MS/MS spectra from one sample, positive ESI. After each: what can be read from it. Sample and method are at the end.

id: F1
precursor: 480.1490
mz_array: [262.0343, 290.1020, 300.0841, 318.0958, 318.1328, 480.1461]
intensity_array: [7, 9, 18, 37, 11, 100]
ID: Losses from the precursor: C6H10O5 to 318.0958, C6H12O6 to 300.0841. Formula candidates: C22H26NO11+, score 0.83. Under C22H26NO11+: fragment formulas: 318.1328 C17H20NO5+, 290.1020 C15H16NO5+, 262.0343 C12H8NO6+. RT = 4.2 min

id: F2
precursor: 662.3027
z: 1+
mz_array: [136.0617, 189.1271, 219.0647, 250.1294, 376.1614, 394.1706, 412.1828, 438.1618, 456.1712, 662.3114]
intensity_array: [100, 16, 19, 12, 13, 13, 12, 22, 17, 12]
ann: [null, "C13H17O+", "C12H11O4+", "C10H20NO6+", "C16H26NO9+", "C16H28NO10+", "C16H30NO11+", "C17H28NO12+", "C17H30NO13+", null]
ID: Ion formula probably C30H48NO15+. A better scan would help confirm this. (p = 0.86). RT = 4.5 min

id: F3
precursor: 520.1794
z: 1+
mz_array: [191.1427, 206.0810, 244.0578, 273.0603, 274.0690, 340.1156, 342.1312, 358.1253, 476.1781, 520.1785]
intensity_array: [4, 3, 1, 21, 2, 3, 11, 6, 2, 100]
ann: ["C13H19O+", "C11H12NO3+", "C11H11NNaO4+", "C11H13O8+", "C12H13NNaO5+", "C17H19NNaO5+", "C17H21NNaO5+", "C17H21NNaO6+", null, "precursor"]
ID: Ion C23H31NNaO11+, likely [M+Na]+ of C23H31NO11; structure open. This ion alone may not settle the call. (p = 0.83). RT = 4.9 min

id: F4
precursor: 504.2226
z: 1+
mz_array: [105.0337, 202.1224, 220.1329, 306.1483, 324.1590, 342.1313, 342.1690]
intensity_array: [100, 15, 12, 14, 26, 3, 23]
ann: ["C7H5O+", "C13H16NO+", "C13H18NO2+", "C20H20NO2+", "C20H22NO3+", null, "C20H24NO4+"]
ID: Ion C26H34NO9+, likely [M+H]+ of C26H33NO9; structure open. (p = 0.81). RT = 4.7 min

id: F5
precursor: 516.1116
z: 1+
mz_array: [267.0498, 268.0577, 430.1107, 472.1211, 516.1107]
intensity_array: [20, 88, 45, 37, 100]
ann: ["C12H11O7+", "C13H11NNaO4+", "C19H21NNaO9+ (loss of C3H2O3)", "C21H23NNaO10+ (loss of CO2)", "precursor"]
ID: Ion formula probably C22H23NNaO12+. (p = 0.59). RT = 5.0 min

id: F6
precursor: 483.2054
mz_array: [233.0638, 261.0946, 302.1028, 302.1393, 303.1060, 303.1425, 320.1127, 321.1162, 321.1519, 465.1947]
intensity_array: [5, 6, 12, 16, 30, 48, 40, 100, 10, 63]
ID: Ion formula C23H32NO10+; adduct and structure open. What was isolated is the M+1 isotope of that ion. RT = 4.7 min

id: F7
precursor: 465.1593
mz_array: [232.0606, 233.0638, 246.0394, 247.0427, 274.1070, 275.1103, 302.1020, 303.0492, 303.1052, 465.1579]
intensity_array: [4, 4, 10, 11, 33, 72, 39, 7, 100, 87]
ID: Losses from the precursor: C6H10O5 to 303.1052. Formula candidates: C24H25N4O4S+, score 0.32. RT = 5.0 min

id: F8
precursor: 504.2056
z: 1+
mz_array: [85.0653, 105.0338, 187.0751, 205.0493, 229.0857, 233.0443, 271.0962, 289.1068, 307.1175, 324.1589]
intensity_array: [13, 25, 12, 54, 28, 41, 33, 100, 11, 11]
ann: ["C5H9O+", "C7H5O+", "C12H11O2+", "C11H9O4+", "C14H13O3+", "C12H9O5+", "C16H15O4+", null, "C16H19O6+", "C20H22NO3+"]
ID: Ion C22H34NO12+, likely [M+NH4]+ of C22H30O12; structure open. (p = 0.94). RT = 4.6 min

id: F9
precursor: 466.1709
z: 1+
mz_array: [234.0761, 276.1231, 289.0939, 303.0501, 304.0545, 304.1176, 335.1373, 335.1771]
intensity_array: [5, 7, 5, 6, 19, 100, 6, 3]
ann: ["C12H12NO4+", "C15H18NO4+", null, "C15H11O7+", null, "C16H18NO5+", null, null]
ID: Ion C22H28NO10+, likely [M+H]+ of C22H27NO10; structure open. (p = 0.72). RT = 3.5 min

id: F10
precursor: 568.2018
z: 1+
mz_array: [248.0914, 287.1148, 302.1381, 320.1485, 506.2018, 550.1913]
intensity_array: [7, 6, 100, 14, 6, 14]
ann: ["C13H14NO4+", null, "C17H20NO4+", "C17H22NO5+", "C25H32NO10+ (loss of CH2O3)", "C26H32NO12+ (loss of H2O)"]
ID: Ion C26H34NO13+, likely [M+H]+ of C26H33NO13; structure open. (p = 0.83). RT = 5.0 min

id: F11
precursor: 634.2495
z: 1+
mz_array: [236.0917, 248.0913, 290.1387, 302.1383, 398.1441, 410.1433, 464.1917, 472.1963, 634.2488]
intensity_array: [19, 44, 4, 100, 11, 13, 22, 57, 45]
ann: ["C12H14NO4+", "C13H14NO4+", null, "C17H20NO4+", "C18H24NO9+", "C19H24NO9+", "C23H30NO9+", "C25H30NO8+", "precursor"]
ID: Ion C31H40NO13+, likely [M+H]+ of C31H39NO13; structure open. A better scan would help confirm this. (p = 0.76). RT = 5.0 min

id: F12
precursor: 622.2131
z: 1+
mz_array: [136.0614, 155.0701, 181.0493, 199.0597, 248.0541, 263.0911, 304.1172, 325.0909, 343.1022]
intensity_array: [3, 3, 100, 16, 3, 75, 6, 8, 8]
ann: [null, null, "C9H9O4+", "C9H11O5+", null, "C14H15O5+", "C16H18NO5+", "C15H17O8+", "C15H19O9+"]
ID: Ion C29H36NO14+, likely [M+NH4]+ of C29H32O14; structure open. Class: Tannins. (p = 0.83). RT = 4.8 min.
Structure candidates for C29H32O14 [M+NH4]+, most likely first: COc1cc(C(=O)OCC2OC(OC(C)(C)C3Cc4cc5ccc(=O)oc5c(O)c4O3)C(O)C(O)C2O)cc(OC)c1O (in silico) 12% | not listed 88%

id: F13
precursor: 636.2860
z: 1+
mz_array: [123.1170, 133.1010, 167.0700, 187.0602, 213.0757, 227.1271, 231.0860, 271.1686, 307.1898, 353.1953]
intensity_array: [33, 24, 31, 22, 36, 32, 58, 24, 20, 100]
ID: Formula candidates: C28H46NO15+, score 0.88. If right, neutral C28H42O15, [M+NH4]+. Under C28H46NO15+: assigned ions: 353.1953 C19H29O6+, 307.1898 C18H27O4+, 271.1686 C18H23O2+, 231.0860 C10H15O6+, 227.1271 C12H19O4+, 213.0757 C10H13O5+, 187.0602 C8H11O5+, 167.0700 C9H11O3+, 133.1010 C10H13+, 123.1170 C9H15+. RT = 4.4 min

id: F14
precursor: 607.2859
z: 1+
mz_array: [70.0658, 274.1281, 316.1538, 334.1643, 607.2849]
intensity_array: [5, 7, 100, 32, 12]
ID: Formula candidates: C30H43N2O11+, score 0.20. RT = 5.1 min

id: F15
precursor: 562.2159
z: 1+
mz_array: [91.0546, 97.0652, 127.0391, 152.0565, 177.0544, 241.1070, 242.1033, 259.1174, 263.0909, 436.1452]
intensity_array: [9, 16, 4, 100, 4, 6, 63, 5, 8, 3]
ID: Small ions: 97.0652 C6H9O+, 91.0546 C7H7+. RT = 4.9 min

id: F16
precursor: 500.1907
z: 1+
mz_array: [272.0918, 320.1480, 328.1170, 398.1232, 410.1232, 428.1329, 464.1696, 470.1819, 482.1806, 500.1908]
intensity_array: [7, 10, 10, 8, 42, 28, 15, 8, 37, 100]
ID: Losses from the precursor: H2O to 482.1806, CH2O to 470.1819, 2 H2O to 464.1696. Formula candidates: C26H30NO9+, score 0.87. Under C26H30NO9+: fragment formulas: 482.1806 C26H28NO8+, 470.1819 C25H28NO8+, 464.1696 C26H26NO7+, 428.1329 C22H22NO8+, 410.1232 C22H20NO7+, 398.1232 C21H20NO7+, 328.1170 C18H18NO5+, 320.1480 C17H22NO5+, 272.0918 C15H14NO4+. RT = 4.4 min

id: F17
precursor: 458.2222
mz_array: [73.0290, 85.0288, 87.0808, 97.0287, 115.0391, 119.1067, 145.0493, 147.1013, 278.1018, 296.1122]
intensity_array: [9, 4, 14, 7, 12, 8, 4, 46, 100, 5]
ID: Ion formula probably C18H36NO12+. A better scan would help confirm this. RT = 4.2 min

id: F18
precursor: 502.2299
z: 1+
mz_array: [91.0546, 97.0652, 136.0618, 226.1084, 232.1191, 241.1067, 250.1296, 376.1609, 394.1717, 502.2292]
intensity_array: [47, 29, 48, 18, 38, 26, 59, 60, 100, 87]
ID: Formula candidates: C23H36NO11+, score 0.79. Under C23H36NO11+: fragment formulas: 394.1717 C16H28NO10+, 376.1609 C16H26NO9+, 250.1296 C10H20NO6+, 241.1067 C12H17O5+, 232.1191 C10H18NO5+, 226.1084 C11H16NO4+, 97.0652 C6H9O+, 91.0546 C7H7+. RT = 4.9 min

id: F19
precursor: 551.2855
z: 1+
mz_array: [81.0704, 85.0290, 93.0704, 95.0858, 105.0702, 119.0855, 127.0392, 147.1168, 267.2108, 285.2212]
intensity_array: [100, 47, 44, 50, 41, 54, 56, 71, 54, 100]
ann: ["C6H9+", "C4H5O2+", "C7H9+", "C7H11+", "C8H9+", "C9H11+", "C6H7O3+", "C11H15+", "C20H27+", "C20H29O+"]
ID: Ion formula probably C29H43O10+. (p = 0.71). RT = 5.2 min

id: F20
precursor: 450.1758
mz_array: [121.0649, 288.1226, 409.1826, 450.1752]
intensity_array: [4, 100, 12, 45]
ann: [null, "C16H18NO4+", null, "precursor"]
ID: Ion formula probably C22H28NO9+. (p = 0.83). RT = 4.0 min

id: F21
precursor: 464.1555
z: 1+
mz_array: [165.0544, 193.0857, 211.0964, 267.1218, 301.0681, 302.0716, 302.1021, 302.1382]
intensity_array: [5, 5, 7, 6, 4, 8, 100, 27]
ann: ["C9H9O3+", "C11H13O3+", "C11H15O4+", "C14H19O5+", null, null, "C16H16NO5+", "C17H20NO4+"]
ID: Ion formula probably C22H26NO10+. (p = 0.71). RT = 3.8 min

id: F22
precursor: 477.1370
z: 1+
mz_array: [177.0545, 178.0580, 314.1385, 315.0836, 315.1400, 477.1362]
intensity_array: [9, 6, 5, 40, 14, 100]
ann: ["C10H9O3+", null, null, "C15H16NaO6+", null, "precursor"]
ID: Ion formula probably C21H26NaO11+. (p = 0.80). RT = 4.5 min.
Structure candidates for C21H26O11 [M+Na]+, most likely first: CCC1=CC2(C=CC3C(C(=O)OC)=COC(OC4OC(CO)C(O)C(O)C4O)C32)OC1=O 8% | Monnieriside B, CC(=CCc1c(OC2OC(CO)C(O)C(O)C2O)cc2oc(CO)cc(=O)c2c1O)CO 6% | CCCCOc1ccc2c(OC3OC(CO)C(O)C(O)C3O)c(OC(C)=O)c(=O)oc2c1 4% | not listed 82%

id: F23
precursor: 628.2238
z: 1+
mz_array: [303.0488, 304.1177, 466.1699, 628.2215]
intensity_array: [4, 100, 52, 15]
ann: [null, "C16H18NO5+", "C22H28NO10+", "precursor"]
ID: Ion formula probably C28H38NO15+. (p = 0.82). RT = 3.6 min

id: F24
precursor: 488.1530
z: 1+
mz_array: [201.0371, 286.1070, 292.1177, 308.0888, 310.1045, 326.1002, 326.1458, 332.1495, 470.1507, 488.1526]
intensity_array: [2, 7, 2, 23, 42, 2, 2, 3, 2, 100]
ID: Losses from the precursor: C6H12O6 to 308.0888. Formula candidates: C22H27NNaO10+, score 0.27. RT = 5.1 min

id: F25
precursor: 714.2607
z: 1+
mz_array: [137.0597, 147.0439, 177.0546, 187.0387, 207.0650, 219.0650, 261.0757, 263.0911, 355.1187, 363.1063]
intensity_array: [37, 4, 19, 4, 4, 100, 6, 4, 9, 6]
ann: ["C8H9O2+", "C9H7O2+", "C10H9O3+", "C11H7O3+", "C11H11O4+", "C12H11O4+", "C14H13O5+", null, "C20H19O6+", "C18H19O8+"]
ID: Ion C32H44NO17+, likely [M+NH4]+ of C32H40O17; structure open. A better scan would help confirm this. (p = 0.79). RT = 4.7 min

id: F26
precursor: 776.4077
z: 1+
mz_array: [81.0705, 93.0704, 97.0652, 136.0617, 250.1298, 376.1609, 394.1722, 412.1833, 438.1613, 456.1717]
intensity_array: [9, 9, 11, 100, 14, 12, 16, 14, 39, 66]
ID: Small ions: 97.0652 C6H9O+, 93.0704 C7H9+, 81.0705 C6H9+. RT = 5.2 min

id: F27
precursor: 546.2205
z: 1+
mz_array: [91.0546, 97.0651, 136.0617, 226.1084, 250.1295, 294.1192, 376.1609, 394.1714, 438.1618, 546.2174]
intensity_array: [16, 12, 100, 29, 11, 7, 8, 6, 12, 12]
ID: Small ions: 97.0651 C6H9O+, 91.0546 C7H7+. Commonly read as 91.0546 (benzyl or tropylium), though other structures fit. RT = 4.5 min

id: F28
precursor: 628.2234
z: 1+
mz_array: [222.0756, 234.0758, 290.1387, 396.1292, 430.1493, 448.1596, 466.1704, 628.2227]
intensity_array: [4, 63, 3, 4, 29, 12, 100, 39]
ann: [null, "C12H12NO4+", null, "C18H22NO9+", "C22H24NO8+", "C22H26NO9+", "C22H28NO10+", "precursor"]
ID: Ion C28H38NO15+, likely [M+H]+ of C28H37NO15; structure open. (p = 0.84). RT = 4.6 min

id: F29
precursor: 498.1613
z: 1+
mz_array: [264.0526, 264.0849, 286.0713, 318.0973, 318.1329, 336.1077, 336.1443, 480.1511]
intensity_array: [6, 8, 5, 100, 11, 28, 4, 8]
ann: [null, null, "C15H12NO5+", "C16H16NO6+", "C17H20NO5+", "C16H18NO7+", "C17H22NO6+", "C22H26NO11+ (loss of H2O)"]
ID: Ion C22H28NO12+, likely [M+H]+ of C22H27NO12; structure open. (p = 0.72). RT = 4.1 min

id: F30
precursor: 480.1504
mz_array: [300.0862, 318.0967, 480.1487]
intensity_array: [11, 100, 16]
ann: ["C16H14NO5+", "C16H16NO6+", "precursor"]
ID: Ion formula probably C22H26NO11+. (p = 0.86). RT = 5.1 min

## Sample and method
Source: Ptelea trifoliata
Acquired on: Orbitrap Fusion
Material: leaf
Setting: botanical garden, adult live plants
Project: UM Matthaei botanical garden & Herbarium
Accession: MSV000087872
